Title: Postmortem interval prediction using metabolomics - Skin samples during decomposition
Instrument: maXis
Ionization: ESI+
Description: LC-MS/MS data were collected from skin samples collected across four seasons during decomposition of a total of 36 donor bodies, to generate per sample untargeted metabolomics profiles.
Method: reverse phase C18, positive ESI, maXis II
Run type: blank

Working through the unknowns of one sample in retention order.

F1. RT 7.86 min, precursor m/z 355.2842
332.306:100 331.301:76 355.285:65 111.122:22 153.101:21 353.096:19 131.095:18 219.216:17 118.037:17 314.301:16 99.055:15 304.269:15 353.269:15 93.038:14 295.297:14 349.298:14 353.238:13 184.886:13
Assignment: Ion formula probably C21H39O4+. This scan alone may not settle the call. Much of the strong signal is not assigned to this ion.

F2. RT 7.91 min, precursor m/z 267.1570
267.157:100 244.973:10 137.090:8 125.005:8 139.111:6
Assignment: Ion formula probably C15H23O4+. This scan alone may not settle the call.

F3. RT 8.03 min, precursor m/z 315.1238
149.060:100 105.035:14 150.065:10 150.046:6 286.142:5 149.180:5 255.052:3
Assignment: Likely Diethylene glycol dibenzoate, O=C(OCCOCCOC(=O)c1ccccc1)c1ccccc1 (C18H18O5, [M+H]+). Confidence 0.88.
Structure candidates for C18H18O5 [M+H]+, most likely first: Diethylene glycol dibenzoate, O=C(OCCOCCOC(=O)c1ccccc1)c1ccccc1 88% | other 12%
Peak assignments: 149.060 C9H9O2+ (piece *CCOC(=O)c1ccccc1) | 105.035 C7H5O+ benzoyl

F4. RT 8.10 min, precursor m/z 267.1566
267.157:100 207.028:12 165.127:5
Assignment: Composition C15H23O4+; not identified further. This scan alone may not settle the call.

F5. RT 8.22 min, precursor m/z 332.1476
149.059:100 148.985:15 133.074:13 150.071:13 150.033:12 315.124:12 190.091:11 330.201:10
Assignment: Ion formula probably C18H22NO5+. Confidence 0.68.
Peak assignments: 315.124 C18H19O5+ | 149.059 C9H9O2+

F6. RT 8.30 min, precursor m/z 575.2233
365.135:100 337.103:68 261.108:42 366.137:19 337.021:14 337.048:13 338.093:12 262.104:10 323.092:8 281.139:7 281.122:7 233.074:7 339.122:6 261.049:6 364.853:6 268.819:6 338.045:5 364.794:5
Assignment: Likely formula C31H36O9 ([M+Na]+, ion C31H36NaO9+). This scan alone may not settle the call. Confidence 0.74.
Peak assignments: 337.103 C18H18NaO5+ | 281.122 C11H21O8+ | 261.108 C13H18NaO4+

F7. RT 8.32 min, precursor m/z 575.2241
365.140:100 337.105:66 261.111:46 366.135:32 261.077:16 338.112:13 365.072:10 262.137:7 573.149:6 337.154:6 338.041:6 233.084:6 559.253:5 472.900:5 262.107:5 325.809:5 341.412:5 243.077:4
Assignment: Likely formula C31H36O9 ([M+Na]+, ion C31H36NaO9+). Confidence 0.77.
Peak assignments: 337.154 C23H22NaO+ | 261.077 C14H13O5+ | 243.077 C16H12NaO+

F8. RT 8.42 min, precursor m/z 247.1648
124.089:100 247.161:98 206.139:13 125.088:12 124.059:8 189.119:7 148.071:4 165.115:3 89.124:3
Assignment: Possibly a dimer of the ion at 124.089. Tentative formulas, best first: C11H23N2O4+, score 0.54. If C11H23N2O4+: main product ions: 206.139 C9H20NO4+, 124.059 C3H10NO4+. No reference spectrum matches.

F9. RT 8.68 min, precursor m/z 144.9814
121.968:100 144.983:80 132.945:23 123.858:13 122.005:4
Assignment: Ion formula probably C2H7ClO3P+. Much of the strong signal is not assigned to this ion.

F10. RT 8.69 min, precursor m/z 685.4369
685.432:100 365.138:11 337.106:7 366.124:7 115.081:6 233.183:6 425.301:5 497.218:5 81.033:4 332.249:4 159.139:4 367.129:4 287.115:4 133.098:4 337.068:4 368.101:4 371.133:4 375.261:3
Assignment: Ion formula probably C42H63NaO4P+. Another ion of the same compound would help confirm this.

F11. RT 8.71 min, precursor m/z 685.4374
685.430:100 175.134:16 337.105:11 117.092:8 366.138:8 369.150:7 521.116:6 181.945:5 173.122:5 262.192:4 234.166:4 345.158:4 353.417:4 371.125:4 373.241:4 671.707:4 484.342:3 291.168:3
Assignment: Ion formula probably C42H63NaO4P+. Another ion of the same compound would help confirm this.

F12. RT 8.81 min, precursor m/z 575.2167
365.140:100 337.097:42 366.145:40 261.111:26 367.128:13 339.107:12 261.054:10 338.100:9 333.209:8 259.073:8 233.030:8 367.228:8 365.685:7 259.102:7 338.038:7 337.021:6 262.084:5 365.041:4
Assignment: Ion formula probably C31H36NaO9+. This scan alone may not settle the call. Confidence 0.69.
Peak assignments: 367.128 C23H20NaO3+ | 333.209 C20H29O4+ | 259.102 C8H19O9+ | 233.030 C8H9O8+

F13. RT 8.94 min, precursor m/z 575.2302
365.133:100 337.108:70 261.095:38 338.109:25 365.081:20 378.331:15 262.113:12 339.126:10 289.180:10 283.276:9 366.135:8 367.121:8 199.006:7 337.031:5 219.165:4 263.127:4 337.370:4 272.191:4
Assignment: Ion formula probably C31H36NaO9+. This scan alone may not settle the call. Confidence 0.69.
Peak assignments: 367.121 C21H19O6+ | 365.133 C20H22NaO5+ | 365.081 C15H18NaO9+ | 339.126 C20H19O5+

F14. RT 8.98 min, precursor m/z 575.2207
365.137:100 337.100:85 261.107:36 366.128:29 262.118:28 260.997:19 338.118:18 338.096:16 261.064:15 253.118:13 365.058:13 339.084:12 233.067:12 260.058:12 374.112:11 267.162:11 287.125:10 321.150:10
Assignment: Likely formula C31H36O9 ([M+Na]+, ion C31H36NaO9+). This scan alone may not settle the call. Confidence 0.73.
Peak assignments: 287.125 C15H20NaO4+ | 267.162 C15H23O4+ | 261.107 C13H18NaO4+ | 253.118 C15H18NaO2+ | 233.067 C9H13O7+

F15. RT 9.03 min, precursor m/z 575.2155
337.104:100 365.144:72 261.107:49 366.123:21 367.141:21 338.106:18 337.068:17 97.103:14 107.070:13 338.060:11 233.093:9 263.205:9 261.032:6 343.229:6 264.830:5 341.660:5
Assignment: Small ions: 107.070 C4H11O3+. Tentative formulas, best first: C26H41O10P2+, score 0.15. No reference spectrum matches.

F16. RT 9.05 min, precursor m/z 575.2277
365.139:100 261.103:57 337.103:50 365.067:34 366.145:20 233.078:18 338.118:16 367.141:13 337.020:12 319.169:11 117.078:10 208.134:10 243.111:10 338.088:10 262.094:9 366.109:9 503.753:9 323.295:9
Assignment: Likely formula C31H36O9 ([M+Na]+, ion C31H36NaO9+). This scan alone may not settle the call. Confidence 0.74.
Peak assignments: 367.141 C18H23O8+ | 337.103 C18H18NaO5+ | 233.078 C11H14NaO4+

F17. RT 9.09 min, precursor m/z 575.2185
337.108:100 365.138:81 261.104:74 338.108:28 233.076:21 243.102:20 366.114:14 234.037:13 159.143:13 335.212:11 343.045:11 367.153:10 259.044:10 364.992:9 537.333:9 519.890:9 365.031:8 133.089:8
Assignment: Likely formula C31H36O9 ([M+Na]+, ion C31H36NaO9+). Confidence 0.74.

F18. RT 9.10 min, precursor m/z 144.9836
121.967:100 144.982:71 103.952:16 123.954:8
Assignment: Ion formula probably C5H2N2NaS+. Much of the strong signal is not assigned to this ion.

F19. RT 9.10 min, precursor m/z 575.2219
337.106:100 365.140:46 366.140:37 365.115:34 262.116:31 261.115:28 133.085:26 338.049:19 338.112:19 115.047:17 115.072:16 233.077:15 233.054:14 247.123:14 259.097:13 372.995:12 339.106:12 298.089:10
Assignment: Likely formula C31H36O9 ([M+Na]+, ion C31H36NaO9+). This scan alone may not settle the call. Confidence 0.74.
Peak assignments: 365.115 C23H18NaO3+ | 259.097 C15H15O4+ | 233.077 C11H14NaO4+

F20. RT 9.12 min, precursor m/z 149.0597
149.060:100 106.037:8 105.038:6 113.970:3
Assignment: Ion formula probably C9H9O2+.

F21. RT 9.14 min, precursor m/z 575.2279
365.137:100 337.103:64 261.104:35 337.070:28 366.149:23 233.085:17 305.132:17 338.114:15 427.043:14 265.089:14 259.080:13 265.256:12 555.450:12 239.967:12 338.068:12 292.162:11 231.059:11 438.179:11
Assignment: Likely formula C31H36O9 ([M+Na]+, ion C31H36NaO9+). This scan alone may not settle the call. Confidence 0.71.
Peak assignments: 337.103 C18H18NaO5+

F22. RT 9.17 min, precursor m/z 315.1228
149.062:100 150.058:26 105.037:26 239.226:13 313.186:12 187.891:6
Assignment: Ion formula probably C18H19O5+. This scan alone may not settle the call. Much of the strong signal is not assigned to this ion.

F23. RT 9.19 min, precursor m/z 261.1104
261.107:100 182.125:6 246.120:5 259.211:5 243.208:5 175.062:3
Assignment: Ion formula probably C13H18NaO4+. Another ion of the same compound would help confirm this.

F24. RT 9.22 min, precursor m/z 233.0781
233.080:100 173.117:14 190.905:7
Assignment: Ion formula probably C11H14NaO4+. Another ion of the same compound would help confirm this.

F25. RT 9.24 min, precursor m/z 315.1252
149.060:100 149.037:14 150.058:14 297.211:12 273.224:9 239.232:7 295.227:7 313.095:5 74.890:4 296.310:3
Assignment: Likely Diethylene glycol dibenzoate, O=C(OCCOCCOC(=O)c1ccccc1)c1ccccc1 (C18H18O5, [M+H]+). This scan alone may not settle the call. Confidence 0.83.
Structure candidates for C18H18O5 [M+H]+, most likely first: Diethylene glycol dibenzoate, O=C(OCCOCCOC(=O)c1ccccc1)c1ccccc1 83% | other 17%
Peak assignments: 149.060 C9H9O2+ (piece *CCOC(=O)c1ccccc1)
